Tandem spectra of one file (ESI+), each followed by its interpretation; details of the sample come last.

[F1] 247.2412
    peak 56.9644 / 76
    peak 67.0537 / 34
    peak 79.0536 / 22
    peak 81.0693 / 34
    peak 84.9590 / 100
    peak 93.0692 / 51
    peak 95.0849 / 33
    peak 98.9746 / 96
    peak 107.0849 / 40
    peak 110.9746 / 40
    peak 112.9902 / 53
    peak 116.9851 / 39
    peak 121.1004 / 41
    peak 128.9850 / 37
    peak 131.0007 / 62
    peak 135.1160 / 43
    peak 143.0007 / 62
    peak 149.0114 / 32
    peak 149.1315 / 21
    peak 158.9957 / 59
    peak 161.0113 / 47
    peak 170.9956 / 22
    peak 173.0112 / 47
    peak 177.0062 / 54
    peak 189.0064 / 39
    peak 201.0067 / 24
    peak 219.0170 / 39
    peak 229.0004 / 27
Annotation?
Tentative composition C18H31+. Possibly formed in the source. Much of the strong signal is not assigned to this ion. tR 0.4 min.

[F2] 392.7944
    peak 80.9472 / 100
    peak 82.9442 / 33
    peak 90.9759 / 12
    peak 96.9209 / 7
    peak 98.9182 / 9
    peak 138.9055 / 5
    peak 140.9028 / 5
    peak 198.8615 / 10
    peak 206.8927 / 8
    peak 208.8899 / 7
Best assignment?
Reads as inorganic or metal-containing ion. tR 1.0 min.

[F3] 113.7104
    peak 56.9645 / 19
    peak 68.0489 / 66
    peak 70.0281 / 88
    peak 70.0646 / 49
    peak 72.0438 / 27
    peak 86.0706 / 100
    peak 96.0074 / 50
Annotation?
Unassigned. tR 1.1 min.

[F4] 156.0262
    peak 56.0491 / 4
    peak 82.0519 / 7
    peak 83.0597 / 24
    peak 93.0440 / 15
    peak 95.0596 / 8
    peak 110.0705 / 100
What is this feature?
Tentative composition C4H7NNaO4+. Much of the strong signal is not assigned to this ion. tR 1.2 min.

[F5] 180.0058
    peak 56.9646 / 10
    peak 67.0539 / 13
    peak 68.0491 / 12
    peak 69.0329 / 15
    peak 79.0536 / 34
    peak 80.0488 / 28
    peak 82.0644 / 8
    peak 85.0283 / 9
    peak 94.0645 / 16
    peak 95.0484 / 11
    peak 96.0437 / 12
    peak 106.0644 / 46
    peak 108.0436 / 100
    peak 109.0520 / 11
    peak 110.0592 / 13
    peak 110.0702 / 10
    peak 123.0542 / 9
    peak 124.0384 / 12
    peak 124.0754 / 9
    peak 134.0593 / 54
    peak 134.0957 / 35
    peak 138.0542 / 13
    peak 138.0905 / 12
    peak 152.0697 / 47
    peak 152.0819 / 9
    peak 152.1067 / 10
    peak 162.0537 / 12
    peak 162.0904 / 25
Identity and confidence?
Small ions: 96.0437 C5H6NO+, 85.0283 C4H5O2+, 69.0329 C4H5O+, 68.0491 C4H6N+. tR 1.3 min.

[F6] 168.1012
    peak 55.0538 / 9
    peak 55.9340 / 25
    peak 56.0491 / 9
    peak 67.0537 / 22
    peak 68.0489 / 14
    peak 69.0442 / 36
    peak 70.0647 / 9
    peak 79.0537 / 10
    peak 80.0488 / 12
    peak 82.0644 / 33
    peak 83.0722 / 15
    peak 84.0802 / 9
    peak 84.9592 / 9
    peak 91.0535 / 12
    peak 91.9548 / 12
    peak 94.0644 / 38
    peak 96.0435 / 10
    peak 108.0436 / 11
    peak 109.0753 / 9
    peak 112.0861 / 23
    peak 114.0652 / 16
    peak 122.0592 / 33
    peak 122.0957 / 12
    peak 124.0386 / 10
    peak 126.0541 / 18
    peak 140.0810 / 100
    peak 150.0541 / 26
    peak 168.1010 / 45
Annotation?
Tentative composition C9H14NO2+. tR 1.3 min.

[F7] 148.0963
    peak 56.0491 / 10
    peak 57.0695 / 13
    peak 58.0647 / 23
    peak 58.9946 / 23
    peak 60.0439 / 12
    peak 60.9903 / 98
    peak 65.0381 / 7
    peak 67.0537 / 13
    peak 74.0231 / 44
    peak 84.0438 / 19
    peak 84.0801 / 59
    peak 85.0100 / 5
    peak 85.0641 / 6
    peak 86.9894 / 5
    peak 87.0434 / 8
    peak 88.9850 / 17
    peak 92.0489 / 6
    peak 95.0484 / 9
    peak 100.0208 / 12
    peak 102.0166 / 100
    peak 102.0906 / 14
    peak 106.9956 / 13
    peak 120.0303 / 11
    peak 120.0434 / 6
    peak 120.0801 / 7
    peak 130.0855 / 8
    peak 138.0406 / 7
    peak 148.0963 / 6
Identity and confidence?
Ion formula C6H14NO3+; adduct and structure open. Much of the strong signal is not assigned to this ion. tR 1.5 min.

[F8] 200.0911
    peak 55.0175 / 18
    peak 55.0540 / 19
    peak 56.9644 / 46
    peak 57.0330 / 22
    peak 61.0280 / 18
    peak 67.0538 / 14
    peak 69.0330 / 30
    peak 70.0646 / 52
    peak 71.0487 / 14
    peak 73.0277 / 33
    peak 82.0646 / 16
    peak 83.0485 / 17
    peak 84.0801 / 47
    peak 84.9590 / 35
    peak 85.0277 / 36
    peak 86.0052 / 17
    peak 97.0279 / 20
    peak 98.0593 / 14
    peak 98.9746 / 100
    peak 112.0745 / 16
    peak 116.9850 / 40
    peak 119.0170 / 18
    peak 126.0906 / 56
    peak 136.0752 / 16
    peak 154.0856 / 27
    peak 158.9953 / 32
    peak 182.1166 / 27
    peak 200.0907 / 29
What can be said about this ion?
Ion formula C9H14NO4+; adduct and structure open. tR 1.5 min.
Annotated peaks: 200.0907 C9H14NO4+ precursor; 154.0856 C8H12NO2+; 136.0752 C8H10NO+; 126.0906 C7H12NO+; 112.0745 C6H10NO+; 98.0593 C5H8NO+; 97.0279 C5H5O2+; 85.0277 C4H5O2+; 84.0801 C5H10N+; 83.0485 C5H7O+; 82.0646 C5H8N+; 73.0277 C3H5O2+; 71.0487 C4H7O+; 70.0646 C4H8N+; 69.0330 C4H5O+; 67.0538 C5H7+; 61.0280 C2H5O2+; 57.0330 C3H5O+; 55.0540 C4H7+; 55.0175 C3H3O+

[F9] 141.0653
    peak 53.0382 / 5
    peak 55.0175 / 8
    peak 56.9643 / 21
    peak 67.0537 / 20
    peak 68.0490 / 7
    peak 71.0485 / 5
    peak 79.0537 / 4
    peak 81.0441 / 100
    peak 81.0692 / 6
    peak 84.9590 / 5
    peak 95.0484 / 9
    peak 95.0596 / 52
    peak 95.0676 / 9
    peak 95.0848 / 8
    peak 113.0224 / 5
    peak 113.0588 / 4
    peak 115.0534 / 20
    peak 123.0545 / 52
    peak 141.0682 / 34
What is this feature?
Tentative composition C6H9N2O2+. A better scan would help confirm this. tR 1.5 min.
Annotated peaks: 123.0545 C6H7N2O+; 95.0596 C5H7N2+; 81.0441 C4H5N2+; 71.0485 C4H7O+; 68.0490 C4H6N+; 67.0537 C5H7+; 55.0175 C3H3O+; 53.0382 C4H5+

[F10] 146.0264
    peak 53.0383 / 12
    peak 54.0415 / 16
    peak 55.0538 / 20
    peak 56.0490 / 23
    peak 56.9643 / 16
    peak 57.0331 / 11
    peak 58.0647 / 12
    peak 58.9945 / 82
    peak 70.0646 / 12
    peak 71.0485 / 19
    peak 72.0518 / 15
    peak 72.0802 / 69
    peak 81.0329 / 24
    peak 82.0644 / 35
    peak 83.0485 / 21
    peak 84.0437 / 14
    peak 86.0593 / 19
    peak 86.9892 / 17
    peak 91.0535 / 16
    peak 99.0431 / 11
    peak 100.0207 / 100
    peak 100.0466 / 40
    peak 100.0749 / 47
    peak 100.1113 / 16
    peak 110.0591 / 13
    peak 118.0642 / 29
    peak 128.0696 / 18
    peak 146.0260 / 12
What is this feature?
C5H8NO2S+; most likely C5H7NO2S as [M+H]+. No structure assigned. A better scan would help confirm this. tR 1.5 min.
Annotated peaks: 146.0260 C5H8NO2S+ precursor; 100.0207 C4H6NS+; 99.0431 C5H7O2+; 86.9892 C3H3OS+; 86.0593 C4H8NO+; 84.0437 C4H6NO+; 83.0485 C5H7O+; 82.0644 C5H8N+; 81.0329 C5H5O+; 71.0485 C4H7O+; 70.0646 C4H8N+; 58.9945 C2H3S+; 58.0647 C3H8N+; 57.0331 C3H5O+; 56.0490 C3H6N+; 55.0538 C4H7+; 53.0383 C4H5+

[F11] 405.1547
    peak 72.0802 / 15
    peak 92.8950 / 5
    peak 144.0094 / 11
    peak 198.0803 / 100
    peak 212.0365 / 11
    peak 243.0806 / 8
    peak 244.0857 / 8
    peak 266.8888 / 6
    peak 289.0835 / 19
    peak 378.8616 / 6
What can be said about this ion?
Tentative formulas, best first: C20H23F2N4OS+ (81% of fragment height). The first would be C20H22F2N4OS as [M+H]+. Under C20H23F2N4OS+: fragments: 289.0835 C17H15F2S+, 244.0857 C13H11FN3O+, 72.0802 C4H10N+. tR 1.6 min.

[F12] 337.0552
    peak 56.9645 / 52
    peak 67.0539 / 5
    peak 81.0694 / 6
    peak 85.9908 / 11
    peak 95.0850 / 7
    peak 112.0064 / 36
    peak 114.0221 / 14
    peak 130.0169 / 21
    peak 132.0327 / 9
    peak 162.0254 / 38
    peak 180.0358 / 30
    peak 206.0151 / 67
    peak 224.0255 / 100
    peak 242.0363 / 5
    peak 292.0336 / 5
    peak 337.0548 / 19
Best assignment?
Small ions: 95.0850 C7H11+, 81.0694 C6H9+. tR 1.9 min.

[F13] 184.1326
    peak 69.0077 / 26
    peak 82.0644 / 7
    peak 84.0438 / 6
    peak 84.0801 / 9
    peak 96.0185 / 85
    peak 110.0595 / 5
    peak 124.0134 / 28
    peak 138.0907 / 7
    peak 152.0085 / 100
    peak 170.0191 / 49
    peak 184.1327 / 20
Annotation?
Ion formula C10H18NO2+; adduct and structure open. A better scan would help confirm this. Much of the strong signal is not assigned to this ion. tR 1.9 min.

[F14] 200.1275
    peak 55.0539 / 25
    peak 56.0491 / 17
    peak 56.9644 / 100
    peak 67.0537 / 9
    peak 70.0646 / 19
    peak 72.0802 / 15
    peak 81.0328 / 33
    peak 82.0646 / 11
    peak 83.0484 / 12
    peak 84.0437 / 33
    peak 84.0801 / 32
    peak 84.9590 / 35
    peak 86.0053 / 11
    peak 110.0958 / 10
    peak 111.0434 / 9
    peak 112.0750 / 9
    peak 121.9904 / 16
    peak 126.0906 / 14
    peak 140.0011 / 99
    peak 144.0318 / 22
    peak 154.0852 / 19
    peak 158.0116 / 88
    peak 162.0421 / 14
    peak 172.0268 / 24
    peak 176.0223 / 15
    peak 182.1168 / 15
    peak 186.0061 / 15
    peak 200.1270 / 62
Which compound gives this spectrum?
C10H18NO3+; most likely C10H17NO3 as [M+H]+. No structure assigned. Much of the strong signal is not assigned to this ion. tR 2.0 min.

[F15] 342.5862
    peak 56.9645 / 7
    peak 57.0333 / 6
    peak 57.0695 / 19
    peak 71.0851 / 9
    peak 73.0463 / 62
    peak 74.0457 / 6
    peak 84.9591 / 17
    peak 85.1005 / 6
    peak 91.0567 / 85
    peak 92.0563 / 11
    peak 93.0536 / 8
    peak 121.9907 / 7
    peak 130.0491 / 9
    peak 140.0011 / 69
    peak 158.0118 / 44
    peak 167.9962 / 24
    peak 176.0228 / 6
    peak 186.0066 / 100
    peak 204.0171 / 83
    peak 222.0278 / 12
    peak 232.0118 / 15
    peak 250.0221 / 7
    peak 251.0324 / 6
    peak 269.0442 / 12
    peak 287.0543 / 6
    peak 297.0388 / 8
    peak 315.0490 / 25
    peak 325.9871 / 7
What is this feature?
Small ions: 130.0491 C5H8NO3+, 93.0536 C3H9O3+, 85.1005 C6H13+, 71.0851 C5H11+, 57.0695 C4H9+, 57.0333 C3H5O+. tR 2.1 min.

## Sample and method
Organism or sample type: Homo sapiens
Instrument: Orbitrap Fusion Lumos
Group: suite 1 material C
Method: C18 HSS T3, positive mode
Extract: cold ethanol protein precipitation
Material: plasma (NIST RM 8231 suite)
Title: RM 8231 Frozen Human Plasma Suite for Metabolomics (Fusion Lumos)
